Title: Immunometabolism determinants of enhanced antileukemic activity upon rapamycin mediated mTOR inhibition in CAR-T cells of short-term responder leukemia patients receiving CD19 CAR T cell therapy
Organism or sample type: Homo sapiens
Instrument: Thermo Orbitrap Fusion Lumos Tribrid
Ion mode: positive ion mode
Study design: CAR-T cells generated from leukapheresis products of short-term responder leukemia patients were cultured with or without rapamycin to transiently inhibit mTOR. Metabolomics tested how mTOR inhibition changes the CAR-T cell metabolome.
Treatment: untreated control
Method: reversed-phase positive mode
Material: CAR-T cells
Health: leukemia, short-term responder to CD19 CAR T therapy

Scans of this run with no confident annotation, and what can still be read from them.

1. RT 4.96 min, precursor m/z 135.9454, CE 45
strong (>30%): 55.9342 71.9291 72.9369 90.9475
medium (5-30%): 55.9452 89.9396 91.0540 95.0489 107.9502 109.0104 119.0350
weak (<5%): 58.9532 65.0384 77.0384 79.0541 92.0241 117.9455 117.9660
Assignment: Likely inorganic or metal-containing ion.

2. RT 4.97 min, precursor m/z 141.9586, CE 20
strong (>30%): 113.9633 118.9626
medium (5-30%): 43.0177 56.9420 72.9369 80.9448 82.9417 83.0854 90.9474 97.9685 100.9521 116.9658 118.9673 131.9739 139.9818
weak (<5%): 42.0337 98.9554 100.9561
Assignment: Likely inorganic or metal-containing ion.

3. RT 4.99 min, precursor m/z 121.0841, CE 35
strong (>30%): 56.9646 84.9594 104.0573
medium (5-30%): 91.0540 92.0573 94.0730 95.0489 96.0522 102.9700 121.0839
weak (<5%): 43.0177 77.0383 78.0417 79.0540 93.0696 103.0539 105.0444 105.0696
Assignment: The ion is C8H10N+. The selected precursor is its M+1 isotope peak.

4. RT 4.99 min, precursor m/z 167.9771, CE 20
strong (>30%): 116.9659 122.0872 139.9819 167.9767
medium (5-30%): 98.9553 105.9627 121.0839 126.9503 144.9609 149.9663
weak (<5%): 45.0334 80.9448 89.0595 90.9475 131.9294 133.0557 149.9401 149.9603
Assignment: Likely inorganic or metal-containing ion. This scan alone may not settle the call.

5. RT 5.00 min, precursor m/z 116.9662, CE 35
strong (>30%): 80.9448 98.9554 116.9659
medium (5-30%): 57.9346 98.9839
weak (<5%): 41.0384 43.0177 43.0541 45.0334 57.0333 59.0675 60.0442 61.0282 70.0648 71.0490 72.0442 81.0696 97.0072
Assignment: Likely inorganic or metal-containing ion.

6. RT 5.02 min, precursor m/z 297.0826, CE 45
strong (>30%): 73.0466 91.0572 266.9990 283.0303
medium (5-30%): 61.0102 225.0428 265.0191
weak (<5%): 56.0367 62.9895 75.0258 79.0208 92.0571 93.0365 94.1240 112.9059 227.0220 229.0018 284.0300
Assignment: Likely siloxane background ion.

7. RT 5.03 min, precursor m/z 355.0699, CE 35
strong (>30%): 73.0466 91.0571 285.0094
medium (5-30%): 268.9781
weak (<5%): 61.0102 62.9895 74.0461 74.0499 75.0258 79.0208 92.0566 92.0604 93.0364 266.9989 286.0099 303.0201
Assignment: Likely siloxane background ion.

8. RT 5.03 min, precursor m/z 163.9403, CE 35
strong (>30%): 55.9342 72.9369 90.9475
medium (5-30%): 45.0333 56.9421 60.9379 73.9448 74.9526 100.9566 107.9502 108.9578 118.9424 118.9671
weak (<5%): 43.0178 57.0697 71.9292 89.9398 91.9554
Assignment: Likely inorganic or metal-containing ion.

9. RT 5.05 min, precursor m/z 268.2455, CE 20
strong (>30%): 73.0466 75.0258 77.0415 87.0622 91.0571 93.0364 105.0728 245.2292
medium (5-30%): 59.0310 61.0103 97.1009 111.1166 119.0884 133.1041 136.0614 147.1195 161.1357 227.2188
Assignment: Formula: undetermined. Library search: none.

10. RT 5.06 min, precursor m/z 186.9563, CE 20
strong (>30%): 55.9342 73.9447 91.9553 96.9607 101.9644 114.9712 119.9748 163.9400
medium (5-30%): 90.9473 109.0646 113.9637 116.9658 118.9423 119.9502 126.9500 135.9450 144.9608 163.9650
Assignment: Likely inorganic or metal-containing ion.

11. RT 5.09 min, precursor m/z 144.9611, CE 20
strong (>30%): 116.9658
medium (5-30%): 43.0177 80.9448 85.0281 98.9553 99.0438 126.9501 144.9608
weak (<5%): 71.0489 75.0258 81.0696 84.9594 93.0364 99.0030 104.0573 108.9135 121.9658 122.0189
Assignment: Neutral losses: CO to 116.9658, CH2O2 to 98.9553. Formula: undetermined. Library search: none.

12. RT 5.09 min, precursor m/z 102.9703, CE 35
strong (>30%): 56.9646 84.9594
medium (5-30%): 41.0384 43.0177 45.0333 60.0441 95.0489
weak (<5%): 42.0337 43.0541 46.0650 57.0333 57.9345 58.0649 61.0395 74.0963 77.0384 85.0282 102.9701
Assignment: Neutral losses: H2O to 84.9594, CH2O2 to 56.9646. Formula: undetermined. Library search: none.

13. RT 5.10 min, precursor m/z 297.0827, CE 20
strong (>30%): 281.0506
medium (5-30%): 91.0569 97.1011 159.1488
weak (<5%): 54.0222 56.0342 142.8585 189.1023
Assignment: Likely siloxane background ion. This scan alone may not settle the call.

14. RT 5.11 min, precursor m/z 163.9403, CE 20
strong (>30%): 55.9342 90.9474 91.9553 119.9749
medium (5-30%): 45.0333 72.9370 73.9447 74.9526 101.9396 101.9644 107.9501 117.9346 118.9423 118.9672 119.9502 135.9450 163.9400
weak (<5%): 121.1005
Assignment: Likely inorganic or metal-containing ion.

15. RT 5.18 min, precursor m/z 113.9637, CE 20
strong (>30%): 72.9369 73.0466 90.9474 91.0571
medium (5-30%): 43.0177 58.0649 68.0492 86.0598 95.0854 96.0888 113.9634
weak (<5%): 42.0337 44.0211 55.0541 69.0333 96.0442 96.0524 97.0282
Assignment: Formula: undetermined. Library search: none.
